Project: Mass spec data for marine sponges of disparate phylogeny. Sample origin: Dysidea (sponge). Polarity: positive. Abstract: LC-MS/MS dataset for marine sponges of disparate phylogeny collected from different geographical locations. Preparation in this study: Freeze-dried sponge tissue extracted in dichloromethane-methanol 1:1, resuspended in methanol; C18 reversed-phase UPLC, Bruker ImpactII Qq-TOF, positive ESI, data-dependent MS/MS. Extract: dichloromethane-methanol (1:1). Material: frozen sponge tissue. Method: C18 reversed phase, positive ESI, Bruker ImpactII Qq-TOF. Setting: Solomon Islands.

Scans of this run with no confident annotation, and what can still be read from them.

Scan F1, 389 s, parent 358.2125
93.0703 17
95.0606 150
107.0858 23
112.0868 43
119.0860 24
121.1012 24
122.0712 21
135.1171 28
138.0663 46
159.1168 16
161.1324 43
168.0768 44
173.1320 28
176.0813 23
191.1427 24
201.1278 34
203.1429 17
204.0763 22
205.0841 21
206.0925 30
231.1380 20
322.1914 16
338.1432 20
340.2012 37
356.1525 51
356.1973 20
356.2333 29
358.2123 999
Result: C20H28N3O3+; most likely C20H27N3O3 as [M+H]+. No structure assigned. (p = 0.78).
Assigned peaks: m/z 93.0703 C7H9+ | m/z 95.0606 C5H7N2+ | m/z 107.0858 C8H11+ | m/z 112.0868 C5H10N3+ | m/z 119.0860 C9H11+ | m/z 122.0712 C6H8N3+ | m/z 138.0663 C6H8N3O+ | m/z 159.1168 C12H15+ (C8H13N3O3 lost) | m/z 161.1324 C12H17+ (C8H11N3O3 lost) | m/z 168.0768 C7H10N3O2+ (C13H18O lost) | m/z 173.1320 C13H17+ (C7H11N3O3 lost) | m/z 176.0813 C9H10N3O+ (C11H18O2 lost) | m/z 191.1427 C13H19O+ (C7H9N3O2 lost) | m/z 201.1278 C14H17O+ (C6H11N3O2 lost) | m/z 203.1429 C14H19O+ (C6H9N3O2 lost) | m/z 204.0763 C10H10N3O2+ (C10H18O lost) | m/z 205.0841 C10H11N3O2+• | m/z 206.0925 C10H12N3O2+ (C10H16O lost) | m/z 231.1380 C15H19O2+ (C5H9N3O lost) | m/z 322.1914 C20H24N3O+ (2 H2O lost) | m/z 340.2012 C20H26N3O2+ (H2O lost) | m/z 358.2123 precursor

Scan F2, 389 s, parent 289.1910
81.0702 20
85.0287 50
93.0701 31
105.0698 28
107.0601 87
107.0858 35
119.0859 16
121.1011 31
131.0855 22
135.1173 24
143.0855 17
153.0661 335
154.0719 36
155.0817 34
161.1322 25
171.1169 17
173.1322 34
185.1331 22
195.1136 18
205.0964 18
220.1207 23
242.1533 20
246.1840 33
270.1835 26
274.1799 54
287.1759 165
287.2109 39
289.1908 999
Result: C17H25N2O2+; most likely C17H24N2O2 as [M+H]+. No structure assigned. (p = 0.80).
Chance of each structure for C17H24N2O2 [M+H]+: CC1(C)C2CCC1(C)C(OC(=O)Cn1ccccc1=N)C2, p=35% | other, p=65%
Assigned peaks: m/z 81.0702 C6H9+ | m/z 85.0287 C4H5O2+ | m/z 93.0701 C7H9+ (C10H16N2O2 lost) | m/z 105.0698 C8H9+ (C9H16N2O2 lost) | m/z 107.0601 C6H7N2+ (C11H18O2 lost) | m/z 107.0858 C8H11+ (C9H14N2O2 lost) | m/z 119.0859 C9H11+ (C8H14N2O2 lost) | m/z 131.0855 C10H11+ (C7H14N2O2 lost) | m/z 143.0855 C11H11+ (C6H14N2O2 lost) | m/z 153.0661 C7H9N2O2+ (C10H16 lost) | m/z 155.0817 C7H11N2O2+ (C10H14 lost) | m/z 161.1322 C12H17+ (C5H8N2O2 lost) | m/z 171.1169 C13H15+ (C4H10N2O2 lost) | m/z 173.1322 C13H17+ (C4H8N2O2 lost) | m/z 185.1331 C14H17+ (C3H8N2O2 lost) | m/z 205.0964 C11H13N2O2+ (C6H12 lost) | m/z 242.1533 C16H20NO+ (CH5NO lost) | m/z 246.1840 C16H24NO+ (HNCO lost) | m/z 289.1908 precursor

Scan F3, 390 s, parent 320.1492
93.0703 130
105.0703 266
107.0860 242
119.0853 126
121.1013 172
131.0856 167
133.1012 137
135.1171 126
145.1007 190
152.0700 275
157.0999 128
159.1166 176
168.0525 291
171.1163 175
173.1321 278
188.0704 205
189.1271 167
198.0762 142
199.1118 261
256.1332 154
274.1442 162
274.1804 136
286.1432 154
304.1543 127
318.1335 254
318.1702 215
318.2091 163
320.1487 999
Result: C17H22NO5+; most likely C17H21NO5 as [M+H]+. No structure assigned. (p = 0.83).
Assigned peaks: m/z 93.0703 C7H9+ | m/z 105.0703 C8H9+ | m/z 107.0860 C8H11+ | m/z 119.0853 C9H11+ | m/z 131.0856 C10H11+ (C7H11NO5 lost) | m/z 133.1012 C10H13+ (C7H9NO5 lost) | m/z 145.1007 C11H13+ (C6H9NO5 lost) | m/z 152.0700 C8H10NO2+ (C9H12O3 lost) | m/z 157.0999 C12H13+ (C5H9NO5 lost) | m/z 159.1166 C12H15+ (C5H7NO5 lost) | m/z 171.1163 C13H15+ (C4H7NO5 lost) | m/z 173.1321 C13H17+ (C4H5NO5 lost) | m/z 188.0704 C11H10NO2+ (C6H12O3 lost) | m/z 189.1271 C13H17O+ (C4H5NO4 lost) | m/z 198.0762 C9H12NO4+ (C8H10O lost) | m/z 199.1118 C14H15O+ (C3H7NO4 lost) | m/z 256.1332 C16H18NO2+ (CH2O2 + H2O lost) | m/z 274.1442 C16H20NO3+ (CH2O2 lost) | m/z 320.1487 precursor

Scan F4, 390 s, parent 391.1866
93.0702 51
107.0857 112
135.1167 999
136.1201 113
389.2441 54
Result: Small ions: 107.0857 C8H11+, 93.0702 C7H9+. Candidate ion formulas, none certain: C20H27N2O6+, score 0.11.

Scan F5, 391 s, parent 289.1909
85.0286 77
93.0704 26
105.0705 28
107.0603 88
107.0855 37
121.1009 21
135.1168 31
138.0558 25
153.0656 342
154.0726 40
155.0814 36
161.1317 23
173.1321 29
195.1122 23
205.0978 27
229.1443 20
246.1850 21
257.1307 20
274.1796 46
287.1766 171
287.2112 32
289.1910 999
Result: C17H25N2O2+; most likely C17H24N2O2 as [M+H]+. No structure assigned. (p = 0.81).
Chance of each structure for C17H24N2O2 [M+H]+: CC1(C)C2CCC1(C)C(OC(=O)Cn1ccccc1=N)C2, p=35% | other, p=65%
Assigned peaks: m/z 85.0286 C4H5O2+ | m/z 93.0704 C7H9+ (C10H16N2O2 lost) | m/z 105.0705 C8H9+ (C9H16N2O2 lost) | m/z 107.0603 C6H7N2+ (C11H18O2 lost) | m/z 107.0855 C8H11+ (C9H14N2O2 lost) | m/z 153.0656 C7H9N2O2+ (C10H16 lost) | m/z 154.0726 C7H10N2O2+• | m/z 155.0814 C7H11N2O2+ (C10H14 lost) | m/z 161.1317 C12H17+ (C5H8N2O2 lost) | m/z 173.1321 C13H17+ (C4H8N2O2 lost) | m/z 195.1122 C10H15N2O2+ (C7H10 lost) | m/z 205.0978 C11H13N2O2+ (C6H12 lost) | m/z 246.1850 C16H24NO+ (HNCO lost) | m/z 289.1910 precursor

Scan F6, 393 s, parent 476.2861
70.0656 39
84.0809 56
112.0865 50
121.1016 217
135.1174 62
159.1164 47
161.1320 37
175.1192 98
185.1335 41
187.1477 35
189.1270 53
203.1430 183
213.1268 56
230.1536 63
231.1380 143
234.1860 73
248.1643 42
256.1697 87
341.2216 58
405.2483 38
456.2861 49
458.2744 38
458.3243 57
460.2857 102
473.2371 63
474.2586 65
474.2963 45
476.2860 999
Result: Neutral losses: H2O to 458.2744. Small ions: 161.1320 C12H17+, 159.1164 C12H15+, 112.0865 C5H10N3+, 84.0809 C5H10N+, 70.0656 C4H8N+. Often a marker: 84.0809 (lysine or pipecolate immonium), 70.0656 (proline immonium); isomers are possible. Candidate ion formulas, none certain: C24H38N5O5+, score 0.08.

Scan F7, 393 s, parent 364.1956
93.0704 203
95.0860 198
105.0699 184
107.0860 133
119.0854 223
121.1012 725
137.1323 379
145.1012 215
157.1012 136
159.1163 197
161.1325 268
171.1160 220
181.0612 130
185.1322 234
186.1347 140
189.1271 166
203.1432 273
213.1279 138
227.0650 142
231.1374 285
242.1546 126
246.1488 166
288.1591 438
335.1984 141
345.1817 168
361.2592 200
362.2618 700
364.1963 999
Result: Small ions: 161.1325 C12H17+, 159.1163 C12H15+, 157.1012 C12H13+, 145.1012 C11H13+, 137.1323 C10H17+, 119.0854 C9H11+, 107.0860 C8H11+, 105.0699 C8H9+, 95.0860 C7H11+, 93.0704 C7H9+.

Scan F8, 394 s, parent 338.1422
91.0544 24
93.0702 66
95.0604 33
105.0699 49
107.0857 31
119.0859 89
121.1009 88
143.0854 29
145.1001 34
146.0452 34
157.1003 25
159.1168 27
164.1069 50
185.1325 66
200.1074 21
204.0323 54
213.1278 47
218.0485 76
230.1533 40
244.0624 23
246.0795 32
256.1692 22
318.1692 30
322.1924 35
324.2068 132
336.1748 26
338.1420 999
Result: Small ions: 164.1069 C10H14NO+, 159.1168 C12H15+, 157.1003 C12H13+, 143.0854 C11H11+, 119.0859 C9H11+, 107.0857 C8H11+, 105.0699 C8H9+, 95.0604 C5H7N2+, 93.0702 C7H9+, 91.0544 C7H7+. Often a marker: 91.0544 (benzyl or tropylium); isomers are possible.

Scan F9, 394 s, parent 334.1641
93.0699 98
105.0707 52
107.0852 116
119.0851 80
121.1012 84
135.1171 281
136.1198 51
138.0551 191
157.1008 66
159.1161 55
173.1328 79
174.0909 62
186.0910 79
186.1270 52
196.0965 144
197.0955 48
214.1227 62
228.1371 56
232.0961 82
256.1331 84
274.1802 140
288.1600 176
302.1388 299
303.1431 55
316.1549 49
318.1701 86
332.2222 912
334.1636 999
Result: C18H24NO5+; most likely C18H23NO5 as [M+H]+. No structure assigned. (p = 0.85).
Assigned peaks: m/z 93.0699 C7H9+ | m/z 105.0707 C8H9+ | m/z 107.0852 C8H11+ | m/z 119.0851 C9H11+ | m/z 138.0551 C7H8NO2+ (C11H16O3 lost) | m/z 157.1008 C12H13+ (C6H11NO5 lost) | m/z 159.1161 C12H15+ (C6H9NO5 lost) | m/z 173.1328 C13H17+ (C5H7NO5 lost) | m/z 174.0909 C11H12NO+ (C7H12O4 lost) | m/z 186.0910 C12H12NO+ (C6H12O4 lost) | m/z 186.1270 C13H16N+ (C5H8O5 lost) | m/z 196.0965 C10H14NO3+ (C8H10O2 lost) | m/z 197.0955 C14H13O+ (C4H11NO4 lost) | m/z 214.1227 C14H16NO+ (C4H8O4 lost) | m/z 228.1371 C15H18NO+ (C3H6O4 lost) | m/z 232.0961 C13H14NO3+ (C5H10O2 lost) | m/z 256.1331 C16H18NO2+ (C2H6O3 lost) | m/z 288.1600 C17H22NO3+ (CH2O2 lost) | m/z 302.1388 C17H20NO4+ (CH4O lost) | m/z 316.1549 C18H22NO4+ (H2O lost) | m/z 334.1636 precursor

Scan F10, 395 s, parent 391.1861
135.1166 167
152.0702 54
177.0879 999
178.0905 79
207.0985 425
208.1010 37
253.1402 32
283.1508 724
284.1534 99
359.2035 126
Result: Small ions: 152.0702 C8H10NO2+.

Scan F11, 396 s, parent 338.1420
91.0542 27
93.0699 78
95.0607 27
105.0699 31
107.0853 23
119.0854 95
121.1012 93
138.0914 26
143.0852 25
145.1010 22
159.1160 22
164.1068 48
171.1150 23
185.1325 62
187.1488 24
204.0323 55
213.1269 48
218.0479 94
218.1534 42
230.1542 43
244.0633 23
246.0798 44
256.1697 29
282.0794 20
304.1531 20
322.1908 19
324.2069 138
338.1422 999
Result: Neutral losses: C4H8 to 282.0794. Small ions: 164.1068 C10H14NO+, 159.1160 C12H15+, 145.1010 C11H13+, 143.0852 C11H11+, 138.0914 C8H12NO+, 119.0854 C9H11+, 107.0853 C8H11+, 105.0699 C8H9+, 95.0607 C5H7N2+, 93.0699 C7H9+, 91.0542 C7H7+. Often a marker: 91.0542 (benzyl or tropylium); isomers are possible.

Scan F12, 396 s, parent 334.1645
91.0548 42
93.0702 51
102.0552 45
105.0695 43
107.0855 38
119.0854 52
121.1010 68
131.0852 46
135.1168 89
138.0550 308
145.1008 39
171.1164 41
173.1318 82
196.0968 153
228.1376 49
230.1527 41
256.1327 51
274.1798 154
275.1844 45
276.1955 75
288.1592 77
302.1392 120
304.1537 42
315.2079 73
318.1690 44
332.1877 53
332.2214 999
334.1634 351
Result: C18H24NO5+; most likely C18H23NO5 as [M+H]+. No structure assigned.

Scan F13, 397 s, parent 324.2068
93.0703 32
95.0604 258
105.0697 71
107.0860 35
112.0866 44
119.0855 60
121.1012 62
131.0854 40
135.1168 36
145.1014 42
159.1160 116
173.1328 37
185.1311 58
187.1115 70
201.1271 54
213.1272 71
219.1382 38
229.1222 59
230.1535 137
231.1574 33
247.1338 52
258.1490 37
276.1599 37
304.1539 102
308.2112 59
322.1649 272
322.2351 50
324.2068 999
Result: The ion is C20H26N3O+. This scan alone may not settle the call. (p = 0.92).
Assigned peaks: m/z 93.0703 C7H9+ | m/z 95.0604 C5H7N2+ | m/z 105.0697 C8H9+ | m/z 107.0860 C8H11+ | m/z 112.0866 C5H10N3+ | m/z 119.0855 C9H11+ | m/z 131.0854 C10H11+ (C10H15N3O lost) | m/z 145.1014 C11H13+ (C9H13N3O lost) | m/z 159.1160 C12H15+ (C8H11N3O lost) | m/z 173.1328 C13H17+ (C7H9N3O lost) | m/z 187.1115 C13H15O+ (C7H11N3 lost) | m/z 201.1271 C14H17O+ (C6H9N3 lost) | m/z 213.1272 C15H17O+ (C5H9N3 lost) | m/z 230.1535 C15H20NO+ (C5H6N2 lost) | m/z 324.2068 precursor

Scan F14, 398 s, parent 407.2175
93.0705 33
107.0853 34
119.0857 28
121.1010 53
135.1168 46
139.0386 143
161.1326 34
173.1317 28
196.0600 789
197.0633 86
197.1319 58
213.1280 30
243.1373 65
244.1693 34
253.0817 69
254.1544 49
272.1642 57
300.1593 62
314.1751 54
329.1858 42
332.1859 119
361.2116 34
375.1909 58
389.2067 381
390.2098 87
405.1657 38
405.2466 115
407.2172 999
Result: Likely metal adduct ion. (p = 0.57)

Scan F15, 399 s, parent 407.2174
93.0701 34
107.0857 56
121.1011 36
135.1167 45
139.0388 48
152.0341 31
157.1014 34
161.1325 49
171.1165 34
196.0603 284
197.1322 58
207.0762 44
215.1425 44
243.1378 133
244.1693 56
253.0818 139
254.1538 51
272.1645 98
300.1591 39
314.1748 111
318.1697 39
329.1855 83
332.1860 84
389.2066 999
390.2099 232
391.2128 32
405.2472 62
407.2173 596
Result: Likely metal adduct ion. (p = 0.57)
